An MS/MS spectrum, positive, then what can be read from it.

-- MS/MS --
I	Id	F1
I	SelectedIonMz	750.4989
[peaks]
57.0710 : 9.6% C4H9+
67.0552 : 6.9% C5H7+
71.0866 : 25.3% C5H11+
73.0294 : 100.0% C3H5O2+
81.0708 : 9.4% C6H9+
83.0863 : 5.7% C6H11+
85.1020 : 15.6% C6H13+
87.0449 : 11.5% C4H7O2+
89.0605 : 21.9% C4H9O2+
95.0863 : 8.9% C7H11+
121.0653 : 7.3% C8H9O+
121.1016 : 6.1% C9H13+
133.0864 : 10.6% C6H13O3+
147.0807 : 5.8% C10H11O+
184.0737 : 20.4% C9H12O4+•
247.2057 : 19.3% C17H27O+
291.2319 : 15.9% C19H31O2+
607.5556 : 7.1%
Best ion formula, uncertain: C38H72NO13+. tR 969 s.

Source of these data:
Acquired on: Q Exactive
Study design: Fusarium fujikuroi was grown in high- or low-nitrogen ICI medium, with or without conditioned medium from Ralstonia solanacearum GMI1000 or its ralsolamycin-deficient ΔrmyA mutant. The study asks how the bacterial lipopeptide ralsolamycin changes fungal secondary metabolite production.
Run type: blank
Dataset: Fusarium
